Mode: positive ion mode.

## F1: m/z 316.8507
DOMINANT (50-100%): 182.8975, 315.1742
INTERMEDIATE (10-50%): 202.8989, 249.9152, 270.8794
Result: Reads as inorganic or metal-containing ion. A better scan would help confirm this. tR 579 s.

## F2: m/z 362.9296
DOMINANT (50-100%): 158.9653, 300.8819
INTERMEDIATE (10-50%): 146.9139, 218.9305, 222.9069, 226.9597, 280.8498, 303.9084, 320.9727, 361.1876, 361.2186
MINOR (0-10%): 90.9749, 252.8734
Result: Reads as inorganic or metal-containing ion. A better scan would help confirm this. tR 547 s.

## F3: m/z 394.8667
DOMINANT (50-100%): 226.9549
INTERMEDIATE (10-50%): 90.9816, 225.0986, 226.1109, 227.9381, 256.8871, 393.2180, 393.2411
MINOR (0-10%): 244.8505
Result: Probably not a sample metabolite as such: salt cluster ion, C3H7O8Cl2Na5K+. A better scan would help confirm this. tR 555 s.

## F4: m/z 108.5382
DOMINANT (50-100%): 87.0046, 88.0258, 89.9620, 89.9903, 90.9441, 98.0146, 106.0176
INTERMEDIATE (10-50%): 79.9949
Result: Reads as inorganic or metal-containing ion. A better scan would help confirm this. tR 600 s.

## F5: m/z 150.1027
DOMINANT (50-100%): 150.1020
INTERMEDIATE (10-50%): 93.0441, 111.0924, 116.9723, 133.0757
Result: Ion C8H12N3+, likely [M+H]+ of C8H11N3; structure open. tR 552 s.
Fragment ions: m/z 150.1020 C8H12N3+ (precursor); m/z 133.0757 C8H9N2+ (NH3 lost); m/z 111.0924 C6H11N2+ (C2HN lost); m/z 93.0441 C5H5N2+ (C3H7N lost)
Candidates for C8H11N3 [M+H]+, with the chance of each: 12% 2-(3-aminoprop-1-enyl)pyridin-3-amine, NCC=Cc1ncccc1N; 3% 1,2,3,4-tetrahydro-1,6-naphthyridin-2-amine, NC1CCc2cnccc2N1; 85% none of these

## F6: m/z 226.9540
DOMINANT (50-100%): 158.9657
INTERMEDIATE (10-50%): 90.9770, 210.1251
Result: Probably not a sample metabolite as such: salt cluster ion, C3HO4F3Na3+. A better scan would help confirm this. tR 533 s.

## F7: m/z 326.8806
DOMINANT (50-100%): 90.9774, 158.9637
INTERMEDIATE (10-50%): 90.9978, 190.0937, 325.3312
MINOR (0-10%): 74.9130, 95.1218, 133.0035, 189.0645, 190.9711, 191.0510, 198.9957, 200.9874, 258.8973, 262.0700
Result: Reads as inorganic or metal-containing ion. A better scan would help confirm this. tR 588 s.

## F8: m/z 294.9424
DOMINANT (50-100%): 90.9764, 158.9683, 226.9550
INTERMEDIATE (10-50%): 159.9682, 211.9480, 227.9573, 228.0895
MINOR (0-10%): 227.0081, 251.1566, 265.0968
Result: Probably not a sample metabolite as such: salt cluster ion, C4O4F6Na3+. tR 586 s.

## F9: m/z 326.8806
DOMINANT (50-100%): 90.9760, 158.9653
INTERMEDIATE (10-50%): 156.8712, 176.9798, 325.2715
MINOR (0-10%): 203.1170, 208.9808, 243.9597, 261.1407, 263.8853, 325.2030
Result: Reads as inorganic or metal-containing ion. A better scan would help confirm this. tR 555 s.

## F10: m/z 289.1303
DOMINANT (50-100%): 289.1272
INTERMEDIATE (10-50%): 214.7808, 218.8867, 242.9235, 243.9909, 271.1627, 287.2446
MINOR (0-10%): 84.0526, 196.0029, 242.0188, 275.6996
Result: Tentative composition C14H17N4O3+. A better scan would help confirm this. tR 566 s.

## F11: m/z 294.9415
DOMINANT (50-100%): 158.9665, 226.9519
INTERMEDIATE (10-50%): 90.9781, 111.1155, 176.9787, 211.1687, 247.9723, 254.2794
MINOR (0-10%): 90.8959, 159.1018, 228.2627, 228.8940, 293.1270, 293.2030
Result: Probably not a sample metabolite as such: salt cluster ion, C4O4F6Na3+. tR 554 s.

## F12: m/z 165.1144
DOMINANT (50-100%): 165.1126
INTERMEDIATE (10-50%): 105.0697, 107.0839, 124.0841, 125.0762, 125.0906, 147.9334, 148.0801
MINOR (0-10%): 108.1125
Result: Tentative composition C8H13N4+. A better scan would help confirm this. tR 593 s.

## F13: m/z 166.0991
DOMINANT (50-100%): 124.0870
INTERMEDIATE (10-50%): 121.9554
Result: Ion C8H12N3O+, likely [M+H]+ of C8H11N3O; structure open. A better scan would help confirm this. tR 534 s.
Fragment ions: m/z 124.0870 C6H10N3+ (C2H2O lost)

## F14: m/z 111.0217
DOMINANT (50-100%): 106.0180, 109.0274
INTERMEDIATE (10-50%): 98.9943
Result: Tentative composition C2H8O3P+. A better scan would help confirm this. tR 531 s.

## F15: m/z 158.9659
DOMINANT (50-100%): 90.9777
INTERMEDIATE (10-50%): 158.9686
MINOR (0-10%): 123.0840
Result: Probably not a sample metabolite as such: salt cluster ion, C2H2O4Na3+. A better scan would help confirm this. tR 589 s.

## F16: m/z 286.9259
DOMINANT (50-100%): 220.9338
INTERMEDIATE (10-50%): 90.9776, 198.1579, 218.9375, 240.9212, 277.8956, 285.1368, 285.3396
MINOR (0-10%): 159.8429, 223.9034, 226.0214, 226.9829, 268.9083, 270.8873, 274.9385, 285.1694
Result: Reads as inorganic or metal-containing ion. A better scan would help confirm this. tR 597 s.

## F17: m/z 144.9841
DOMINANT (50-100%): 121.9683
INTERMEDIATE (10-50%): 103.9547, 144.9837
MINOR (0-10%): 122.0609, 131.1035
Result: Tentative composition C5H2N2NaS+. A better scan would help confirm this. Much of the strong signal is not assigned to this ion. tR 545 s.

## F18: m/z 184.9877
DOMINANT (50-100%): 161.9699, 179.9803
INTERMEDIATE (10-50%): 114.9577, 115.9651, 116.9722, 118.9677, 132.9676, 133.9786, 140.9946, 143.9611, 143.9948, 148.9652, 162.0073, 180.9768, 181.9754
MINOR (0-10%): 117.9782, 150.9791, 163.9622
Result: Reads as inorganic or metal-containing ion. tR 599 s.

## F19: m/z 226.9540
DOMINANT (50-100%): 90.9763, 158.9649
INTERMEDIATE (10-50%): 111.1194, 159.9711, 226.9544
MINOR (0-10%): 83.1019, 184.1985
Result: Probably not a sample metabolite as such: salt cluster ion, C3HO4F3Na3+. tR 558 s.

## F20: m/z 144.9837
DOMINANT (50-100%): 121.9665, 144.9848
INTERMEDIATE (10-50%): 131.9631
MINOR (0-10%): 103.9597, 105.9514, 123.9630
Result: Tentative composition C5H2N2NaS+. A better scan would help confirm this. Much of the strong signal is not assigned to this ion. tR 581 s.

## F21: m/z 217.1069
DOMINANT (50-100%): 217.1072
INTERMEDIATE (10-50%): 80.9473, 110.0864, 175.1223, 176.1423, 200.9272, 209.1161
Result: Reads as inorganic or metal-containing ion. A better scan would help confirm this. tR 597 s.

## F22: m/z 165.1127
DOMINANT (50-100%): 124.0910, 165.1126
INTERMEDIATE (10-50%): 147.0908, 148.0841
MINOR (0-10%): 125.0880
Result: Ion formula C8H13N4+; adduct and structure open. A better scan would help confirm this. tR 595 s.

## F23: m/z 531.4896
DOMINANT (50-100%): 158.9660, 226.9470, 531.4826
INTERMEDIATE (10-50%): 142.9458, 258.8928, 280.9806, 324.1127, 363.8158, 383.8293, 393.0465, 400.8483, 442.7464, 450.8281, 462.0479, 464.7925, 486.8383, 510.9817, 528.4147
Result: Tentative composition C32H64N2NaO2+. Another ion of the same compound would help confirm this. Much of the strong signal is not assigned to this ion. tR 585 s.

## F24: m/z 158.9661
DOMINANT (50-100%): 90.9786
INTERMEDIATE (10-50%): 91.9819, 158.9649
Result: Probably not a sample metabolite as such: salt cluster ion, C2H2O4Na3+. A better scan would help confirm this. tR 554 s.

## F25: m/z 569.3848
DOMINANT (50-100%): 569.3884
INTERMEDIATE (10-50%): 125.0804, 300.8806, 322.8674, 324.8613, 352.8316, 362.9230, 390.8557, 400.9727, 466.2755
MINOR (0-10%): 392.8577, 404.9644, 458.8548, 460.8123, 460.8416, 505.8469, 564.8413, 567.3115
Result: Tentative composition C33H54NaO6+. Another ion of the same compound would help confirm this. Much of the strong signal is not assigned to this ion. tR 584 s.

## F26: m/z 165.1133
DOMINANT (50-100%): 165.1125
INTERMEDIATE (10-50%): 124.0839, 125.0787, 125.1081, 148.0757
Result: Tentative composition C8H13N4+. tR 544 s.

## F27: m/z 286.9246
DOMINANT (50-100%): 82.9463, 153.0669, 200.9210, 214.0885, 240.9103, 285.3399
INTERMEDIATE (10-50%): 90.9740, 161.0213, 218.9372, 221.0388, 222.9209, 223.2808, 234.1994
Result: Reads as inorganic or metal-containing ion. A better scan would help confirm this. tR 569 s.

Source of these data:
Sample origin: Homo sapiens
MS platform: maXis
Study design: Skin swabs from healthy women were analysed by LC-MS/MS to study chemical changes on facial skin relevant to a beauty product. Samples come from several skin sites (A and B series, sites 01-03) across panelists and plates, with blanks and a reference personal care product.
Material: facial skin swab
Clinical group: healthy
Extract: ethanol-water 1:1
Method: C18 reverse phase, ESI positive, maXis
Data set: Shiseido skin samples
